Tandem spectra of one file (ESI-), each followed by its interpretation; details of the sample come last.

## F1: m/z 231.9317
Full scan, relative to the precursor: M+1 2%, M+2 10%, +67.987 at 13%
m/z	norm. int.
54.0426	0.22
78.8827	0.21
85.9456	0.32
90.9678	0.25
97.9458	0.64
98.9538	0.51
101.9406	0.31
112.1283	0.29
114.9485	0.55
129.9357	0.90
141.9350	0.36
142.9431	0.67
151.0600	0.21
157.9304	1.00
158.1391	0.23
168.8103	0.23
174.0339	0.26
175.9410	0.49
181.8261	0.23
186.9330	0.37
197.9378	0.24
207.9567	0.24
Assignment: Likely inorganic or metal-containing ion. (p = 0.65). Observed at 485 s. CE 35.

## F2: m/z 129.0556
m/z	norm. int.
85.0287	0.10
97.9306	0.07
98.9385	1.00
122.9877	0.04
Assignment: Ion formula probably C6H9O3-. Another ion of the same compound would help confirm this. Much of the strong signal is not assigned to this ion. The spectrum may be mixed. Observed at 489 s. CE 35.

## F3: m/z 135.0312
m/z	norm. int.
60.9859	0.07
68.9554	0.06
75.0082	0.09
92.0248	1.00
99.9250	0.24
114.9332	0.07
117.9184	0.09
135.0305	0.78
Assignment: Losses from the precursor: HNCO to 92.0248. Candidate ion formulas, none certain: C5H3N4O- (35% of fragment height). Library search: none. The spectrum may be mixed. Observed at 471 s. CE 35.

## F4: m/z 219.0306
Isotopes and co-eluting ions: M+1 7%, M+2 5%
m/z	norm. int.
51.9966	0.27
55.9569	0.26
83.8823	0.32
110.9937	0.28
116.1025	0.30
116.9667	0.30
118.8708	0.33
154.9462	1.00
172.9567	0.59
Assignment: Likely inorganic or metal-containing ion. (p = 0.65). Observed at 490 s. CE 35.

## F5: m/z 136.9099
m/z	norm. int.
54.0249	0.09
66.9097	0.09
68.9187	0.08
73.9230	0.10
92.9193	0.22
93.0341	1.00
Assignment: Formula: undetermined. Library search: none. The spectrum may be mixed. Observed at 473 s. CE 35.

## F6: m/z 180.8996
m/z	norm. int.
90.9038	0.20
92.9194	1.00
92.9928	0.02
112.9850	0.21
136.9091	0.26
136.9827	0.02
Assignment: Likely inorganic or metal-containing ion. (p = 0.80) The spectrum may be mixed. Observed at 476 s. CE 35.

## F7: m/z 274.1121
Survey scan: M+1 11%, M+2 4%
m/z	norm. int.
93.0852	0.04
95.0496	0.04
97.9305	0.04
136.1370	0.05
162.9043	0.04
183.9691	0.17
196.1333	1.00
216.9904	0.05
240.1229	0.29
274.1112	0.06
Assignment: Losses from the precursor: H2S to 240.1229. Candidate ion formulas, none certain: C12H20NO4S- (54% of fragment height). Top candidate: [M-H]- of C12H21NO4S. Under C12H20NO4S-: fragment formulas: 240.1229 C12H18NO4-, 196.1333 C11H18NO2-, 95.0496 C6H7O-. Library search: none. Observed at 487 s. CE 35.

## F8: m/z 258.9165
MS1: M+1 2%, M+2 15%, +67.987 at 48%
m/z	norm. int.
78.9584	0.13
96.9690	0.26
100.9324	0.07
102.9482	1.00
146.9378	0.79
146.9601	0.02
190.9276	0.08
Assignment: Likely inorganic or metal-containing ion. (p = 0.80). Observed at 471 s. CE 35.

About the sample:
Sample origin: Homo sapiens
Instrument: Thermo Fusion Tribrid Orbitrap
Treatment: before FMT-AID
Material: colon biopsy
Clinical group: ulcerative colitis
Sample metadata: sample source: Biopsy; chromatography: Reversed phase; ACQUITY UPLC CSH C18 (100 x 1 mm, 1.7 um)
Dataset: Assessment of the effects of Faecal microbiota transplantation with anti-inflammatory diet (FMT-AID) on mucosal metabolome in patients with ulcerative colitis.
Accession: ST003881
